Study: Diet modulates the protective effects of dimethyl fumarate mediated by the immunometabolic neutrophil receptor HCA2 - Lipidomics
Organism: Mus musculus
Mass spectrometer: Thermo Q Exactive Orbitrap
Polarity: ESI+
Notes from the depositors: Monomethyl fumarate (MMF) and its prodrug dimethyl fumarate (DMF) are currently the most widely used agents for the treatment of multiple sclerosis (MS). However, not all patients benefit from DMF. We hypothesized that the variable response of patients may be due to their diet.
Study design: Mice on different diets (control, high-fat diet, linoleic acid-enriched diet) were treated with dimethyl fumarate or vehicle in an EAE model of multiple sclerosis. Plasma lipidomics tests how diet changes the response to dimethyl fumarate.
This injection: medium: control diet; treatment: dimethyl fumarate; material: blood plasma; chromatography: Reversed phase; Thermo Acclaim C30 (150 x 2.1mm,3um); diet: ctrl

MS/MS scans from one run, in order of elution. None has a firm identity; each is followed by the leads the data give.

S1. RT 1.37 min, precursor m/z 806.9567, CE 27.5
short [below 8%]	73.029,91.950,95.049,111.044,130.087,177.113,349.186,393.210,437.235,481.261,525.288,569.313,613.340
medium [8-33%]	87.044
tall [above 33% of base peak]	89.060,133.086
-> Small ions: 89.060 C4H9O2+, 87.044 C4H7O2+, 73.029 C3H5O2+. No formula scored well. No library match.

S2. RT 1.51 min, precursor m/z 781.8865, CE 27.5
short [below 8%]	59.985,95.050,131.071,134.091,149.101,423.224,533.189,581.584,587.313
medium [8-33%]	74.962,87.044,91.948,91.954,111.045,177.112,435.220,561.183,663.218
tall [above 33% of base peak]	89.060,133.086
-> Small ions: 89.060 C4H9O2+, 87.044 C4H7O2+. No formula scored well. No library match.

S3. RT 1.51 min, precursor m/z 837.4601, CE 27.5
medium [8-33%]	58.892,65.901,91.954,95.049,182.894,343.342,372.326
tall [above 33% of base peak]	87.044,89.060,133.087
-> Small ions: 89.060 C4H9O2+, 87.044 C4H7O2+. No formula scored well. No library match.

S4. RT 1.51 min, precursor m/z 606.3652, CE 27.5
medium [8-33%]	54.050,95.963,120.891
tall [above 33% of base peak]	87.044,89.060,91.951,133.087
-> Small ions: 89.060 C4H9O2+, 87.044 C4H7O2+. No formula scored well. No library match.

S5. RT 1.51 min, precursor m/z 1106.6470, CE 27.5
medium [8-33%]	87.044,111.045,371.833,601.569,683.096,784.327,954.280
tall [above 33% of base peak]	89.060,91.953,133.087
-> Small ions: 89.060 C4H9O2+, 87.044 C4H7O2+. No formula scored well. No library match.

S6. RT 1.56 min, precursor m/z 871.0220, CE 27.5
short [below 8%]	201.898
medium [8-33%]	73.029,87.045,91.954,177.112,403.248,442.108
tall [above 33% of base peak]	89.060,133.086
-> Small ions: 89.060 C4H9O2+, 87.045 C4H7O2+, 73.029 C3H5O2+. No formula scored well. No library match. The spectrum may be mixed.

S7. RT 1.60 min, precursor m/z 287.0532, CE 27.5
medium [8-33%]	125.161
tall [above 33% of base peak]	91.951,173.887,225.055 [C14H9O3+],243.067 [C14H11O4+],269.045 [C15H9O5+],287.056 [C15H11O6+ (precursor)]
-> Ion formula probably C15H11O6+. Confidence 0.77.

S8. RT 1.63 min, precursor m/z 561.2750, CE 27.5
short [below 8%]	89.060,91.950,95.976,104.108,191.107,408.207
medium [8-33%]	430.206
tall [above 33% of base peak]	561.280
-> Small ions: 104.108 C5H14NO+, 89.060 C4H9O2+. No formula scored well. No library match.

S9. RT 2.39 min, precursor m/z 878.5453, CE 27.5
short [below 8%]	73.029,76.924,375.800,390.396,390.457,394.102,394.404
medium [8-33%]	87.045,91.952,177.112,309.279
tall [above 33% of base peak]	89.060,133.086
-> Small ions: 89.060 C4H9O2+, 87.045 C4H7O2+, 73.029 C3H5O2+. No formula scored well. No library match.

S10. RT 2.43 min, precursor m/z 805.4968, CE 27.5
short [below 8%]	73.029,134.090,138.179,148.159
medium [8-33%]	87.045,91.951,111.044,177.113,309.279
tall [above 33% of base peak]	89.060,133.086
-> Small ions: 89.060 C4H9O2+, 87.045 C4H7O2+, 73.029 C3H5O2+. No formula scored well. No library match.

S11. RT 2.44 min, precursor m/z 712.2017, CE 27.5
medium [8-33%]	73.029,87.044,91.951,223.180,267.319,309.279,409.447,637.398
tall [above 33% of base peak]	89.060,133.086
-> Small ions: 89.060 C4H9O2+, 87.044 C4H7O2+, 73.029 C3H5O2+. No formula scored well. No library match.

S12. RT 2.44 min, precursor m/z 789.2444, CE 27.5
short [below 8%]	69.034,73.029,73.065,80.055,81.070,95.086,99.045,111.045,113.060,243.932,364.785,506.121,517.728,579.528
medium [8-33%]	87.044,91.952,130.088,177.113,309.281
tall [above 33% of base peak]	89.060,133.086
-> Small ions: 130.088 C6H12NO2+, 95.086 C7H11+, 89.060 C4H9O2+, 87.044 C4H7O2+, 81.070 C6H9+, 73.029 C3H5O2+. No formula scored well. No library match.

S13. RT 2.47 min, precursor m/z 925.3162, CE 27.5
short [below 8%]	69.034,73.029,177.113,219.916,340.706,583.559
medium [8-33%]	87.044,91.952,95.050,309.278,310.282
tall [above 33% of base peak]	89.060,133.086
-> Small ions: 89.060 C4H9O2+, 87.044 C4H7O2+, 73.029 C3H5O2+. No formula scored well. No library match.

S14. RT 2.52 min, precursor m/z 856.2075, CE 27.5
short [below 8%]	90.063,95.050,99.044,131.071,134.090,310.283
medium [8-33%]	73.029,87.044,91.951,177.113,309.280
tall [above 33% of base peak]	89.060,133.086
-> Small ions: 89.060 C4H9O2+, 87.044 C4H7O2+, 73.029 C3H5O2+. No formula scored well. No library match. The spectrum may be mixed.

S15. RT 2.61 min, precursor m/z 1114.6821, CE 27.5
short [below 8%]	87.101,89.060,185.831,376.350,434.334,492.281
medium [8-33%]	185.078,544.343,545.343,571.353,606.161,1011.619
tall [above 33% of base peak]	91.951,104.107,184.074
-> Small ions: 104.107 C5H14NO+, 89.060 C4H9O2+. No formula scored well. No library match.

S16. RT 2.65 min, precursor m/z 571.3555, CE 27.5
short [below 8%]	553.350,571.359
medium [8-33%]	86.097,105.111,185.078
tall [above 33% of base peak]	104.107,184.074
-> Small ions: 104.107 C5H14NO+, 86.097 C5H12N+. No formula scored well. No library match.

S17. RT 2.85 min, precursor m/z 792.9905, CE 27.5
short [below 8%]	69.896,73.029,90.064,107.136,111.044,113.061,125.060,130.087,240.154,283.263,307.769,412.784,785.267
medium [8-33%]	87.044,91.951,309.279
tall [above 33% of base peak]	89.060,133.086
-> Small ions: 89.060 C4H9O2+, 87.044 C4H7O2+, 73.029 C3H5O2+. No formula scored well. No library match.

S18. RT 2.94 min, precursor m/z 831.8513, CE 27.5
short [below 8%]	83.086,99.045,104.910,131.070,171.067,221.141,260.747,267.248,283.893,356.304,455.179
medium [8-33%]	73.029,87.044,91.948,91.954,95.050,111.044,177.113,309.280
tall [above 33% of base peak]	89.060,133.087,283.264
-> Small ions: 89.060 C4H9O2+, 87.044 C4H7O2+, 83.086 C6H11+, 73.029 C3H5O2+. No formula scored well. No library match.

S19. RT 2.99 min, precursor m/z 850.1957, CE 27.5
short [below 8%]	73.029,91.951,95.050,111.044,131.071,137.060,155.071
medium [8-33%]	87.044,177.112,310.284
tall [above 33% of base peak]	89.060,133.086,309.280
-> Small ions: 89.060 C4H9O2+, 87.044 C4H7O2+, 73.029 C3H5O2+. No formula scored well. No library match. The spectrum may be mixed.
